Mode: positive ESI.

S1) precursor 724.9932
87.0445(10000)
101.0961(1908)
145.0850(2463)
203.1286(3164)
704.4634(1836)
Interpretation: Low-mass fragments fit 101.0961 C6H13O+, 87.0445 C4H7O2+. Formula: undetermined. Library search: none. tR 10.0 min.

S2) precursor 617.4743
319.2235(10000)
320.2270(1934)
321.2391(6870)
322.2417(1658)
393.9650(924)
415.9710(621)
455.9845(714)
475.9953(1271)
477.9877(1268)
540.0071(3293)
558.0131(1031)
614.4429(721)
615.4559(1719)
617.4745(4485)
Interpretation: Likely formula C36H66O6 ([M+Na]+, ion C36H66NaO6+). This scan alone may not settle the call. Estimated probability 0.72. tR 8.9 min.

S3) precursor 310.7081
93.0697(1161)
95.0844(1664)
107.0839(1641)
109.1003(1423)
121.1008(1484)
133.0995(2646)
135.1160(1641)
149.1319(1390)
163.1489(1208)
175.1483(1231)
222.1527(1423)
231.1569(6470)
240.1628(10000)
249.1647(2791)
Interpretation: Low-mass fragments fit 109.1003 C8H13+, 95.0844 C7H11+, 93.0697 C7H9+. Formula: undetermined. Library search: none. tR 7.7 min.

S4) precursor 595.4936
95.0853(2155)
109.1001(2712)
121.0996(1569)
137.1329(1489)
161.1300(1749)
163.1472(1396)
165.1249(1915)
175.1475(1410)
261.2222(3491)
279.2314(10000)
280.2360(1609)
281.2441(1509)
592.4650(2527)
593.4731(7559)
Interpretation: Likely formula C36H66O6 ([M+H]+, ion C36H67O6+). tR 9.0 min.

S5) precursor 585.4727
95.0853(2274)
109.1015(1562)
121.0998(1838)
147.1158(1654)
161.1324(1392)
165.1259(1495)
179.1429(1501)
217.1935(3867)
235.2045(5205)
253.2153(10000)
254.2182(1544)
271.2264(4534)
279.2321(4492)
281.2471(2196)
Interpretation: Low-mass fragments fit 161.1324 C12H17+, 147.1158 C11H15+, 121.0998 C9H13+, 109.1015 C8H13+, 95.0853 C7H11+. Tentative formulas, best first: C34H65O7+ (85% of fragment height). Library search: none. tR 7.5 min.

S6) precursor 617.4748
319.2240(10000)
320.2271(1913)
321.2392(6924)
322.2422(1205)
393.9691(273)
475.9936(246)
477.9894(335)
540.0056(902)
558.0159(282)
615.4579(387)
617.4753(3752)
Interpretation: Likely formula C36H66O6 ([M+Na]+, ion C36H66NaO6+). Estimated probability 0.77. tR 9.0 min.

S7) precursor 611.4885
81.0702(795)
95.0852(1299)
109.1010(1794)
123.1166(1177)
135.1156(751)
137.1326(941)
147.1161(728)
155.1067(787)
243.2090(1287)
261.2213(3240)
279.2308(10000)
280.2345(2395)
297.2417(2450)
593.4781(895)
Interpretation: Tentative composition C36H67O7+. Another ion of the same compound would help confirm this. Estimated probability 0.62. tR 8.1 min.
Peak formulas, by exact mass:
81.0702 = C6H9+
95.0852 = C7H11+
109.1010 = C8H13+
123.1166 = C9H15+
135.1156 = C10H15+
137.1326 = C10H17+
147.1161 = C11H15+
155.1067 = C9H15O2+
243.2090 = C18H27+
261.2213 = C18H29O+
279.2308 = C18H31O2+
297.2417 = C18H33O3+
593.4781 = C36H65O6+

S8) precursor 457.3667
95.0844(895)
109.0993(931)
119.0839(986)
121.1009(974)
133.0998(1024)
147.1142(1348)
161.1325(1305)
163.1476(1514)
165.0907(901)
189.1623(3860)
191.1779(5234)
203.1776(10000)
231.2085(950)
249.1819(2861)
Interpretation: [M+H]+ of C30H48O3; a weak lead is Oleanolic acid, CC1(C)CCC2(C(=O)O)CCC3(C)C(=CCC4C5(C)CCC(O)C(C)(C)C5CCC43C)C2C1 or something close to it. Likely class: Prenol lipids. Estimated probability 0.68. tR 8.1 min.
Peak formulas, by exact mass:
95.0844 = C7H11+
121.1009 = C9H13+
133.0998 = C10H13+
161.1325 = C12H17+
163.1476 = C12H19+
165.0907 = C10H13O2+
189.1623 = C14H21+
191.1779 = C14H23+
203.1776 = C15H23+
231.2085 = C17H27+
Ranked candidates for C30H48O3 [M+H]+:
Oleanolic acid, CC1(C)CCC2(C(=O)O)CCC3(C)C(=CCC4C5(C)CCC(O)C(C)(C)C5CCC43C)C2C1 (0.21)
Ursolic acid, CC1CCC2(C(=O)O)CCC3(C)C(=CCC4C5(C)CCC(O)C(C)(C)C5CCC43C)C2C1C (0.12)
Katonic acid, CC1(C(=O)O)CCC2(C)CCC3(C)C(=CCC4C5(C)CCC(O)C(C)(C)C5CCC43C)C2C1 (0.07)
Ursolic acid (Malol), CC1CC(C(=O)O)C2CCC3(C)C(=CCC4C5(C)CCC(O)C(C)(C)C5CCC43C)C2C1C (0.05)
Oleanolic Acid (Caryophyllin), CC1(C)CC(C(=O)O)C2CCC3(C)C(=CCC4C5(C)CCC(O)C(C)(C)C5CCC43C)C2C1 (0.05)
something else (0.50)

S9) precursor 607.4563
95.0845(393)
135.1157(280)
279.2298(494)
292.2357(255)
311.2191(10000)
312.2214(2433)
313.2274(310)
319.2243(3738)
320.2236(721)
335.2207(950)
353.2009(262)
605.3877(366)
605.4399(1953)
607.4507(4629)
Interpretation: Tentative composition C36H63O7+. This scan alone may not settle the call. Estimated probability 0.71. tR 7.5 min.
Peak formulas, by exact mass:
279.2298 = C18H31O2+
311.2191 = C18H31O4+
319.2243 = C20H31O3+
335.2207 = C20H31O4+
607.4507 = precursor
Ranked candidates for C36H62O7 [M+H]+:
Irpexan, CC(C)=CCCC(C)=CCCC(C)=CCCC(OC1OC(CO)C(O)C(O)C1O)C(C)(O)CCC=C(C)CCC=C(C)C (0.14)
something else (0.86)

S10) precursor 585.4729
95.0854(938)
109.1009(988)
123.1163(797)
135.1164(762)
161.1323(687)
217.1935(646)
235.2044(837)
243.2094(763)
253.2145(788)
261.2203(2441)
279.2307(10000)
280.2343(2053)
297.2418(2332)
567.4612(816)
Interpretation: Tentative composition C34H65O7+. tR 7.8 min.
Peak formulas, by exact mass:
95.0854 = C7H11+
109.1009 = C8H13+
123.1163 = C9H15+
135.1164 = C10H15+
161.1323 = C12H17+
217.1935 = C16H25+
235.2044 = C16H27O+
243.2094 = C18H27+
253.2145 = C16H29O2+
261.2203 = C18H29O+
279.2307 = C18H31O2+
297.2418 = C18H33O3+
567.4612 = C34H63O6+

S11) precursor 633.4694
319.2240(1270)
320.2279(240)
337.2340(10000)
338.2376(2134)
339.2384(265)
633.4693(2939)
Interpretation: Likely formula C36H66O7 ([M+Na]+, ion C36H66NaO7+). Estimated probability 0.71. tR 8.2 min.
Ranked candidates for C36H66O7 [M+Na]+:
CCCCCC=CCC(O)C(O)CCCCCCCC(=O)OC(CCCCCCCC(=O)O)C(O)CC=CCCCCC (in silico) (0.06)
CCCCCC=CCC(O)C(O)CCCCCCCC(=O)OC(CC=CCCCCC)C(O)CCCCCCCC(=O)O (in silico) (0.03)
CCCCCCC(O)CC=CCCCCCCC(O)C(=O)OC(CCCCCCC=CCC(O)CCCCCC)C(=O)O (in silico) (0.03)
something else (0.88)

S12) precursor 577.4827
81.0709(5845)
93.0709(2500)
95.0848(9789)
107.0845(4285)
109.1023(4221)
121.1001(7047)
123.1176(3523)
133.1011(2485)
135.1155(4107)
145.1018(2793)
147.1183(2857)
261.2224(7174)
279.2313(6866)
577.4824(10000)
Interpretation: Low-mass fragments fit 135.1155 C10H15+, 133.1011 C10H13+, 121.1001 C9H13+, 107.0845 C8H11+, 95.0848 C7H11+. Formula: undetermined. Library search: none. tR 9.1 min.

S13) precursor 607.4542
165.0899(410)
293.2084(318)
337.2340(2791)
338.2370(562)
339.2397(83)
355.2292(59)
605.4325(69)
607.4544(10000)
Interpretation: Tentative composition C34H64NaO7+. tR 7.8 min.
Peak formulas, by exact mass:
165.0899 = C10H13O2+
607.4544 = precursor

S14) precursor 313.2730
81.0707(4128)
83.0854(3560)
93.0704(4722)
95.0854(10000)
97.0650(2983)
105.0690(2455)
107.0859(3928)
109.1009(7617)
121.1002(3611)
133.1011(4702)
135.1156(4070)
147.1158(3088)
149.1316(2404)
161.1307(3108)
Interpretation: Tentative composition C19H37O3+. Estimated probability 0.51. tR 8.0 min.
Peak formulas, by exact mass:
83.0854 = C6H11+
93.0704 = C7H9+
95.0854 = C7H11+
97.0650 = C6H9O+
105.0690 = C8H9+
107.0859 = C8H11+
109.1009 = C8H13+
121.1002 = C9H13+
133.1011 = C10H13+
135.1156 = C10H15+
147.1158 = C11H15+
149.1316 = C11H17+
161.1307 = C12H17+

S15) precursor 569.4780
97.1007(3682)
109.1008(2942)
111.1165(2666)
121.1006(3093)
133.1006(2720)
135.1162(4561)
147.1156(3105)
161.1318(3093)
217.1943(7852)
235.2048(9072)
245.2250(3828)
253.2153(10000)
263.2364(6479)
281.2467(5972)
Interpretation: Tentative formulas, best first: C34H65O6+ (100% of fragment height). The first would be C34H64O6 as [M+H]+. If C34H65O6+: peaks explained: 281.2467 C18H33O2+, 263.2364 C18H31O+, 253.2153 C16H29O2+, 245.2250 C18H29+, 235.2048 C16H27O+, 217.1943 C16H25+, 161.1318 C12H17+, 147.1156 C11H15+, 135.1162 C10H15+, 133.1006 C10H13+, 121.1006 C9H13+, 111.1165 C8H15+, 109.1008 C8H13+, 97.1007 C7H13+. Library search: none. tR 8.6 min.

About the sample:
Source: Mus musculus
Instrument: maXis
Preparation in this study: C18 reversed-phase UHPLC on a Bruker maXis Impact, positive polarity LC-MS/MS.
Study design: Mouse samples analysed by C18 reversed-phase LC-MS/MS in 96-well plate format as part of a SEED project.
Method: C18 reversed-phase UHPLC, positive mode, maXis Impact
Study: SEED - select analysis files
Accession: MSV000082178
